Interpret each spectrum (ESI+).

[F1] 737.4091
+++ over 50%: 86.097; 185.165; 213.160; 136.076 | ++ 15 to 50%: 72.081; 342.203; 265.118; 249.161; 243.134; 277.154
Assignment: Likely formula C35H56N6O11 ([M+H]+, ion C35H57N6O11+). Elutes at 3.0 min.
Annotated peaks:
- 72.081 C4H10N+
- 86.097 C5H12N+
- 136.076 C8H10NO+
- 185.165 C10H21N2O+
- 213.160 C11H21N2O2+
- 243.134 C11H19N2O4+
- 249.161 C14H21N2O2+
- 265.118 C13H17N2O4+
- 277.154 C15H21N2O3+
- 342.203 C16H28N3O5+

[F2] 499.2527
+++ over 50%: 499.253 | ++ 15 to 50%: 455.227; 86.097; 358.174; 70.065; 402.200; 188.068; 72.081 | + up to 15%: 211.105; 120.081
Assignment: Likely formula C24H36N4O6 ([M+Na]+, ion C24H36N4NaO6+). This scan alone may not settle the call. Elutes at 3.1 min.
Annotated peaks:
- 70.065 C4H8N+
- 72.081 C4H10N+
- 86.097 C5H12N+
- 120.081 C8H10N+
- 188.068 C9H11NNaO2+
- 211.105 C8H16N2NaO3+
- 358.174 C17H25N3NaO4+
- 402.200 C19H29N3NaO5+
- 455.227 C22H32N4NaO5+
- 499.253 precursor
Structure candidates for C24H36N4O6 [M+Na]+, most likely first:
- CCC(C)C(N)C(=O)NC(C(=O)NC(Cc1ccccc1)C(=O)N1CCCC1C(=O)O)C(C)O (in silico) (8%)
- CCC(C)C(NC(=O)C(N)C(C)O)C(=O)NC(Cc1ccccc1)C(=O)N1CCCC1C(=O)O (in silico) (3%)
- other (89%)

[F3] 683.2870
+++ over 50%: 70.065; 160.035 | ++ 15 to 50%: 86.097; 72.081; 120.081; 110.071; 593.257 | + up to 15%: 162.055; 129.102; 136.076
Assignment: Tentative composition C29H43N6O13+. The call may need more than this one scan. Elutes at 3.1 min.
Annotated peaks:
- 70.065 C4H8N+
- 72.081 C4H10N+
- 86.097 C5H12N+
- 110.071 C5H8N3+
- 120.081 C8H10N+
- 129.102 C6H13N2O+
- 136.076 C8H10NO+
- 160.035 C4H6N3O4+
- 162.055 C9H8NO2+
- 593.257 C26H37N6O10+

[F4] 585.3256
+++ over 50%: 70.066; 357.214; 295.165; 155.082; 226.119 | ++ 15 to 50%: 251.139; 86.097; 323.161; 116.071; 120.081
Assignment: Likely formula C26H44N6O9 ([M+H]+, ion C26H45N6O9+). Elutes at 2.9 min.
Annotated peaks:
- 70.066 C4H8N+
- 86.097 C5H12N+
- 116.071 C5H10NO2+
- 120.081 C8H10N+
- 155.082 C7H11N2O2+
- 226.119 C10H16N3O3+
- 251.139 C13H19N2O3+
- 295.165 C15H23N2O4+
- 323.161 C16H23N2O5+
- 357.214 C16H29N4O5+

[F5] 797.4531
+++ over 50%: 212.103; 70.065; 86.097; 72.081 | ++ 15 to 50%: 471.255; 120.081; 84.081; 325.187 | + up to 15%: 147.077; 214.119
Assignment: Likely formula C35H60N10O11 ([M+H]+, ion C35H61N10O11+). Elutes at 3.0 min.
Annotated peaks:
- 70.065 C4H8N+
- 72.081 C4H10N+
- 84.081 C5H10N+
- 86.097 C5H12N+
- 120.081 C8H10N+
- 147.077 C5H11N2O3+
- 212.103 C9H14N3O3+
- 214.119 C9H16N3O3+

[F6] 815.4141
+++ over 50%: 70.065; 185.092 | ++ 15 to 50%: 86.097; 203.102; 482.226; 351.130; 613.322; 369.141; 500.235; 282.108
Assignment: Fragments with one fitting formula: 86.097 C5H12N+, 70.065 C4H8N+. Commonly read as 86.097 (leucine or isoleucine immonium), 70.065 (proline immonium), though other structures fit. Elutes at 3.0 min.

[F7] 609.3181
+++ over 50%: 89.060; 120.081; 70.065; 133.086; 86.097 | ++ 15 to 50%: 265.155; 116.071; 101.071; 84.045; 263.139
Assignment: Fragments with one fitting formula: 133.086 C6H13O3+, 120.081 C8H10N+, 116.071 C5H10NO2+, 101.071 C4H9N2O+, 89.060 C4H9O2+, 86.097 C5H12N+, 84.045 C4H6NO+, 70.065 C4H8N+. Commonly read as 133.086 (polyethylene glycol unit), 120.081 (phenylalanine immonium), 89.060 (polyethylene glycol unit), though other structures fit. Elutes at 3.0 min.

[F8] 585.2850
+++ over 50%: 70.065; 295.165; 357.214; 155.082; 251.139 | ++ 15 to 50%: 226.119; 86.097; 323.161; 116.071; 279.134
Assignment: Tentative composition C25H41N6O10+. This ion alone may not settle the call. Elutes at 2.9 min.
Annotated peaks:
- 70.065 C4H8N+
- 86.097 C5H12N+
- 116.071 C5H10NO2+
- 155.082 C7H11N2O2+
- 226.119 C10H16N3O3+
- 251.139 C13H19N2O3+
- 279.134 C14H19N2O4+
- 295.165 C15H23N2O4+
- 323.161 C16H23N2O5+

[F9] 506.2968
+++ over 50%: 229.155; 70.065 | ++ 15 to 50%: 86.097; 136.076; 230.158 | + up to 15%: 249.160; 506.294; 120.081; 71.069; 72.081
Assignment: Tentative composition C25H40N5O6+. Elutes at 3.0 min.
Annotated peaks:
- 70.065 C4H8N+
- 72.081 C4H10N+
- 86.097 C5H12N+
- 120.081 C8H10N+
- 136.076 C8H10NO+
- 229.155 C11H21N2O3+
- 249.160 C14H21N2O2+
- 506.294 precursor

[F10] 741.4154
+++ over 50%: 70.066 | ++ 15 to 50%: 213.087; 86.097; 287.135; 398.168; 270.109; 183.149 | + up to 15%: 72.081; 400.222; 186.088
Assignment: Tentative composition C33H57N8O11+. This scan alone may not settle the call. Elutes at 2.9 min.
Annotated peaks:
- 70.066 C4H8N+
- 72.081 C4H10N+
- 86.097 C5H12N+
- 183.149 C10H19N2O+
- 186.088 C7H12N3O3+
- 213.087 C9H13N2O4+
- 287.135 C11H19N4O5+
- 398.168 C16H24N5O7+

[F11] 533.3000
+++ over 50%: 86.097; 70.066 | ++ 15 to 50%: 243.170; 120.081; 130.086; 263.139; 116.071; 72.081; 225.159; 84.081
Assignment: Fragments with one fitting formula: 130.086 C6H12NO2+, 120.081 C8H10N+, 116.071 C5H10NO2+, 86.097 C5H12N+, 84.081 C5H10N+, 72.081 C4H10N+, 70.066 C4H8N+. Commonly read as 120.081 (phenylalanine immonium), 86.097 (leucine or isoleucine immonium), 84.081 (lysine or pipecolate immonium), though other structures fit. Tentative formulas, best first: C32H41N2O5+, score 0.13. Elutes at 3.0 min.

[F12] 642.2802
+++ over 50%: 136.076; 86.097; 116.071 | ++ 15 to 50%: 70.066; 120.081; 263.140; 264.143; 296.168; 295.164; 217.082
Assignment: Likely formula C28H43N5O10S ([M+H]+, ion C28H44N5O10S+). This scan alone may not settle the call. Elutes at 2.9 min.
Annotated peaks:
- 70.066 C4H8N+
- 86.097 C5H12N+
- 116.071 C5H10NO2+
- 120.081 C8H10N+
- 136.076 C8H10NO+
- 217.082 C8H13N2O5+
- 263.140 C14H19N2O3+
- 296.168 C16H26NO2S+

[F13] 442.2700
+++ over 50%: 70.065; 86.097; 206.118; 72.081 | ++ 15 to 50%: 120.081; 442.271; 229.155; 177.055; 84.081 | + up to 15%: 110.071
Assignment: Likely formula C25H35N3O4 ([M+H]+, ion C25H36N3O4+). Elutes at 3.0 min.
Annotated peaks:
- 70.065 C4H8N+
- 72.081 C4H10N+
- 84.081 C5H10N+
- 86.097 C5H12N+
- 110.071 C5H8N3+
- 120.081 C8H10N+
- 177.055 C10H9O3+
- 206.118 C12H16NO2+
- 229.155 C11H21N2O3+
- 442.271 precursor
Structure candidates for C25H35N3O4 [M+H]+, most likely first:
- NCCCCN(CCCNC(=O)CCc1ccc(O)cc1)C(=O)CCc1ccc(O)cc1 (in silico) (9%)
- O=C(CCc1ccc(O)cc1)NCCCCNCCCNC(=O)CCc1ccc(O)cc1 (in silico) (5%)
- other (86%)

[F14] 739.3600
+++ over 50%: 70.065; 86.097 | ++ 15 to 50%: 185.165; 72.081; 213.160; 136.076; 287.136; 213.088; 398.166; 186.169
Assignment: Fragments with one fitting formula: 136.076 C8H10NO+, 86.097 C5H12N+, 72.081 C4H10N+, 70.065 C4H8N+. Commonly read as 136.076 (tyrosine immonium), 86.097 (leucine or isoleucine immonium), 70.065 (proline immonium), though other structures fit. Tentative formulas, best first: C31H55N4O16+, score 0.16. Elutes at 3.0 min.

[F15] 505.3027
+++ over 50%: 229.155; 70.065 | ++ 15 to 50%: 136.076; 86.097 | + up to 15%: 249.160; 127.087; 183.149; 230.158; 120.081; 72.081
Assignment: [M+H]+ of C26H40N4O6; a weak lead is CCC(C)C(NC(=O)C1CCCN1C(=O)C(NC(=O)C(N)Cc1ccc(O)cc1)C(C)CC)C(=O)O or something close to it. Elutes at 3.0 min.
Annotated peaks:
- 70.065 C4H8N+
- 86.097 C5H12N+
- 120.081 C8H10N+
- 127.087 C6H11N2O+
- 136.076 C8H10NO+
- 183.149 C10H19N2O+
- 229.155 C11H21N2O3+
- 249.160 C14H21N2O2+

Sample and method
Organism or sample type: Mus musculus
MS platform: Q Exactive
Run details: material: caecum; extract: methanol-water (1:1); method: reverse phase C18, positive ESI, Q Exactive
Study: ABX 3D Mouse Plates 1-16
Accession: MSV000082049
